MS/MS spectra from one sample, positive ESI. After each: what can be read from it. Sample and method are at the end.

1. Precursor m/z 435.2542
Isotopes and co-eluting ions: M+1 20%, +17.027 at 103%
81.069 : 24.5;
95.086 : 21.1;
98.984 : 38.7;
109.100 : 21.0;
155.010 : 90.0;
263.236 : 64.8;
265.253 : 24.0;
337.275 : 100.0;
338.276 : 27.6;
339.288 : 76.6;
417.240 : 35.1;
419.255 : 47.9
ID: Tentatively the lipid LPA 18:2 (C21H39O7P, [M+H]+). Estimated probability 0.54. Retention time: 6.0 min. Energy setting: 20.
Fragment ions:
  m/z 81.069 C6H9+
  m/z 95.086 C7H11+
  m/z 98.984 H4O4P+
  m/z 109.100 C8H13+
  m/z 155.010 C3H8O5P+
  m/z 263.236 C18H31O+
  m/z 265.253 C18H33O+
  m/z 337.275 C21H37O3+ loss of H3PO4
  m/z 339.288 C21H39O3+ loss of HO4P
  m/z 417.240 C21H38O6P+ loss of H2O

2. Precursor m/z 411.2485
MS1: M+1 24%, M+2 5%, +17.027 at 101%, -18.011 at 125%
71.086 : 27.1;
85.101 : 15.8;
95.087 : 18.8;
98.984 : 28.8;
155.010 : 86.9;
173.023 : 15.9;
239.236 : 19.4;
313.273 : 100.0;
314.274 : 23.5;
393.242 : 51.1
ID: Probably LPA 16:0, C19H39O7P, as [M+H]+. Estimated probability 0.71. Retention time: 6.2 min. Energy setting: 20.
Fragment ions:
  m/z 71.086 C5H11+
  m/z 85.101 C6H13+
  m/z 95.087 C7H11+
  m/z 98.984 H4O4P+
  m/z 155.010 C3H8O5P+
  m/z 239.236 C16H31O+
  m/z 313.273 C19H37O3+ loss of H3PO4
  m/z 393.242 C19H38O6P+ loss of H2O

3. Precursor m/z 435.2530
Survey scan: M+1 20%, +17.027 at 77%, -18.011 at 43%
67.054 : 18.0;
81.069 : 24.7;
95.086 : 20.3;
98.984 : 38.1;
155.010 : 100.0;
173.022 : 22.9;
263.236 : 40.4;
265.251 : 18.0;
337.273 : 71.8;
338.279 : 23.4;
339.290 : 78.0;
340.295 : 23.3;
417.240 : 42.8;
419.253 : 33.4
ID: Tentatively the lipid LPA 18:2 (C21H39O7P, [M+H]+). Estimated probability 0.54. Retention time: 6.2 min. Energy setting: 20.
Fragment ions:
  m/z 67.054 C5H7+
  m/z 81.069 C6H9+
  m/z 95.086 C7H11+
  m/z 98.984 H4O4P+
  m/z 155.010 C3H8O5P+
  m/z 263.236 C18H31O+
  m/z 265.251 C18H33O+
  m/z 337.273 C21H37O3+ loss of H3PO4
  m/z 339.290 C21H39O3+ loss of HO4P
  m/z 417.240 C21H38O6P+ loss of H2O

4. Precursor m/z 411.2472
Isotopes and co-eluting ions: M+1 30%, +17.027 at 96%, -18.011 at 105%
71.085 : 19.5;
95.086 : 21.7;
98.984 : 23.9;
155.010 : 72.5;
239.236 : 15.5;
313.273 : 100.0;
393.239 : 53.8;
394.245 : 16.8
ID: Probably LPA 16:0, C19H39O7P, as [M+H]+. Estimated probability 0.71. Retention time: 6.4 min. Energy setting: 20.
Fragment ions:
  m/z 71.085 C5H11+
  m/z 95.086 C7H11+
  m/z 98.984 H4O4P+
  m/z 155.010 C3H8O5P+
  m/z 239.236 C16H31O+
  m/z 313.273 C19H37O3+ loss of H3PO4
  m/z 393.239 C19H38O6P+ loss of H2O

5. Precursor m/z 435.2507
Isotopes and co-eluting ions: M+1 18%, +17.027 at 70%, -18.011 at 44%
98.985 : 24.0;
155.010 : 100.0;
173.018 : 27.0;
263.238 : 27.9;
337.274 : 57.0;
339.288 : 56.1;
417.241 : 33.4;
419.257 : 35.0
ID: Probably LPA 18:2, C21H39O7P, as [M+H]+. Estimated probability 0.85. Retention time: 6.4 min. Energy setting: 20.
Fragment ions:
  m/z 98.985 H4O4P+
  m/z 155.010 C3H8O5P+
  m/z 263.238 C18H31O+
  m/z 337.274 C21H37O3+ loss of H3PO4
  m/z 339.288 C21H39O3+ loss of HO4P
  m/z 417.241 C21H38O6P+ loss of H2O

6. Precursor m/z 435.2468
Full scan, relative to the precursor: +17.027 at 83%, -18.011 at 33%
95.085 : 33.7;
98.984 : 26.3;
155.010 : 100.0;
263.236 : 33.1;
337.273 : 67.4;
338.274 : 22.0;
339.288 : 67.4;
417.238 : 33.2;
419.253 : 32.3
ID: Tentatively the lipid LPA 18:2 (C21H39O7P, [M+H]+). Estimated probability 0.54. Retention time: 6.6 min. Energy setting: 20.
Fragment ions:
  m/z 95.085 C7H11+
  m/z 98.984 H4O4P+
  m/z 155.010 C3H8O5P+
  m/z 263.236 C18H31O+
  m/z 337.273 C21H37O3+ loss of H3PO4
  m/z 339.288 C21H39O3+ loss of HO4P
  m/z 417.238 C21H38O6P+ loss of H2O

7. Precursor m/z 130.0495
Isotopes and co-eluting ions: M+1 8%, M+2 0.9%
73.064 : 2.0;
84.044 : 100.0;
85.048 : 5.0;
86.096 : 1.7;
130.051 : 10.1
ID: Likely formula C5H7NO3 ([M+H]+, ion C5H8NO3+). Class: Carboxylic acids and derivatives. Estimated probability 0.86. Retention time: 7.4 min. Energy setting: 20.
Possible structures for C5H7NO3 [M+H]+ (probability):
  Pyroglutamic acid, O=C1CCC(C(=O)O)N1 (22%)
  4-hydroxy-2,3-dihydro-1H-pyrrole-2-carboxylic acid, O=C(O)C1CC(O)=CN1 (7%)
  3,4-dihydro-2H-1,4-oxazine-3-carboxylic acid, O=C(O)C1COC=CN1 (5%)
  something else (66%)
Fragment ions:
  m/z 84.044 C4H6NO+ loss of CH2O2
  m/z 130.051 precursor

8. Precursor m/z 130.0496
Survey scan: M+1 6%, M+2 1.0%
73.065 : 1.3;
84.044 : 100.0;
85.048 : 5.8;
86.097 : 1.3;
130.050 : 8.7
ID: Likely formula C5H7NO3 ([M+H]+, ion C5H8NO3+). Estimated probability 0.86. Retention time: 7.5 min. Energy setting: 20.
Possible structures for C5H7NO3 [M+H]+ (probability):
  Pyroglutamic acid, O=C1CCC(C(=O)O)N1 (22%)
  4-hydroxy-2,3-dihydro-1H-pyrrole-2-carboxylic acid, O=C(O)C1CC(O)=CN1 (7%)
  3,4-dihydro-2H-1,4-oxazine-3-carboxylic acid, O=C(O)C1COC=CN1 (5%)
  something else (66%)
Fragment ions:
  m/z 84.044 C4H6NO+ loss of CH2O2
  m/z 130.050 precursor

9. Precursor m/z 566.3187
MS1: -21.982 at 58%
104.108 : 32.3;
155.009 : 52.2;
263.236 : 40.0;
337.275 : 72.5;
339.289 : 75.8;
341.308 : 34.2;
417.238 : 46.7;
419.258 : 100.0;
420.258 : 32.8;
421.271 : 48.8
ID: Tentatively the lipid LPC 20:4 (C28H50NO7P, [M+Na]+). Another ion of the same compound would help confirm this. Estimated probability 0.54. Retention time: 7.5 min. Energy setting: 20.
Fragment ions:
  m/z 104.108 C5H14NO+

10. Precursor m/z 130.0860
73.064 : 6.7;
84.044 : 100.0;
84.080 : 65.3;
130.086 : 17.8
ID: Likely formula C6H11NO2 ([M+H]+, ion C6H12NO2+). Estimated probability 0.76. The spectrum may be mixed. Retention time: 8.0 min. Energy setting: 20.
Fragment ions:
  m/z 73.064 C4H9O+ loss of C2H3NO
  m/z 84.044 C4H6NO+ loss of C2H6O
  m/z 84.080 C5H10N+ loss of CH2O2
  m/z 130.086 precursor

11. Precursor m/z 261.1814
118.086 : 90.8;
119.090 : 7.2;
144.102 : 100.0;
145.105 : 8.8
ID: Tentative composition C12H25N2O4+. A better scan would help confirm this. Estimated probability 0.82. Retention time: 8.0 min. Energy setting: 20.
Fragment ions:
  m/z 118.086 C5H12NO2+
  m/z 144.102 C7H14NO2+

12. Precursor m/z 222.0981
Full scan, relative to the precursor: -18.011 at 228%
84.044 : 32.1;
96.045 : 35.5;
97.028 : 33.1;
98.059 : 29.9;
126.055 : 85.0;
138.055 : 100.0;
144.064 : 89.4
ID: Likely N-acetylglucosamine, CC(=O)NC1C(O)OC(CO)C(O)C1O or a close isomer (C8H15NO6, [M+H]+). Estimated probability 0.90. Retention time: 8.1 min. Energy setting: 20.
Possible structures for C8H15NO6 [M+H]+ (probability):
  N-acetylglucosamine, CC(=O)NC1C(O)OC(CO)C(O)C1O (23%)
  N-Acetyl-D-Mannosamine, CC(=O)NC(C=O)C(O)C(O)C(O)CO (12%)
  CC(=O)NC1(O)CC(O)OC(CO)C1O (5%)
  something else (60%)
Fragment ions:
  m/z 84.044 C4H6NO+
  m/z 96.045 C5H6NO+
  m/z 97.028 C5H5O2+
  m/z 98.059 C5H8NO+
  m/z 126.055 C6H8NO2+ loss of C2H8O4
  m/z 138.055 C7H8NO2+ loss of CH8O4
  m/z 144.064 C6H10NO3+ loss of C2H6O3

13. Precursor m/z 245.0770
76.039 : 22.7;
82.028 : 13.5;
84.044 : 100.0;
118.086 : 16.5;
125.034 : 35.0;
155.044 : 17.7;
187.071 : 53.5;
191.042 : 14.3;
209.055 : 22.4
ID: [M+H]+ of C9H12N2O6, probably Pseudouridine, O=c1[nH]cc(C2OC(CO)C(O)C2O)c(=O)[nH]1. Estimated probability 0.86. Retention time: 8.2 min. Energy setting: 20.
Possible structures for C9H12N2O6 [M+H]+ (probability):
  Pseudouridine, O=c1[nH]cc(C2OC(CO)C(O)C2O)c(=O)[nH]1 (86%)
  5-(3,4,5-trihydroxyoxan-2-yl)-1H-pyrimidine-2,4-dione, O=c1[nH]cc(C2OCC(O)C(O)C2O)c(=O)[nH]1 (4%)
  something else (10%)
Fragment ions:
  m/z 76.039 C2H6NO2+
  m/z 82.028 C4H4NO+
  m/z 84.044 C4H6NO+
  m/z 125.034 C5H5N2O2+
  m/z 155.044 C6H7N2O3+ loss of C3H6O3
  m/z 187.071 C7H11N2O4+ loss of C2H2O2
  m/z 209.055 C9H9N2O4+ loss of 2 H2O

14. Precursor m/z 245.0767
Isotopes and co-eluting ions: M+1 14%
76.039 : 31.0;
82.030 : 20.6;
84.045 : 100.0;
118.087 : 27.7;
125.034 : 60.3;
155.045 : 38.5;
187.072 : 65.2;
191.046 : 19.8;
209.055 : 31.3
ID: [M+H]+ of C9H12N2O6, probably Pseudouridine, O=c1[nH]cc(C2OC(CO)C(O)C2O)c(=O)[nH]1. Estimated probability 0.86. Retention time: 8.2 min. Energy setting: 20.
Possible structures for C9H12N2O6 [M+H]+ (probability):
  Pseudouridine, O=c1[nH]cc(C2OC(CO)C(O)C2O)c(=O)[nH]1 (86%)
  5-(3,4,5-trihydroxyoxan-2-yl)-1H-pyrimidine-2,4-dione, O=c1[nH]cc(C2OCC(O)C(O)C2O)c(=O)[nH]1 (4%)
  something else (10%)
Fragment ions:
  m/z 76.039 C2H6NO2+
  m/z 82.030 C4H4NO+
  m/z 84.045 C4H6NO+
  m/z 125.034 C5H5N2O2+
  m/z 155.045 C6H7N2O3+ loss of C3H6O3
  m/z 187.072 C7H11N2O4+ loss of C2H2O2
  m/z 191.046 C9H7N2O3+ loss of 3 H2O
  m/z 209.055 C9H9N2O4+ loss of 2 H2O

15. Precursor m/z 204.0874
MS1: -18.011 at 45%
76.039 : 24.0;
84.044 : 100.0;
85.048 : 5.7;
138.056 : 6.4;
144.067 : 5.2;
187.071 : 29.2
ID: Tentative composition C8H14NO5+. Another ion of the same compound would help confirm this. Estimated probability 0.65. Retention time: 8.2 min. Energy setting: 20.
Fragment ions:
  m/z 76.039 C2H6NO2+
  m/z 84.044 C4H6NO+
  m/z 138.056 C7H8NO2+ loss of CH6O3
  m/z 144.067 C6H10NO3+ loss of C2H4O2

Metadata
Species: Homo sapiens
Acquired on: Bruker Impact II QqTOF
Preparation in this study: Serum extracted with methanol and methyl tert-butyl ether, polar phase reconstituted in acetonitrile/water; HILIC (SeQuant ZIC-pHILIC) LC-MS/MS on Bruker Impact II QqTOF, data-dependent acquisition, positive mode.
Run details: material: serum; clinical group: compensated NAFLD-related cirrhosis; method: HILIC; SeQuant ZIC-pHILIC Column; Bruker Impact II QqTOF; chromatography: HILIC; SeQuant ZIC-pHILIC Column
Title: Cirrhosis-related metabolomics study
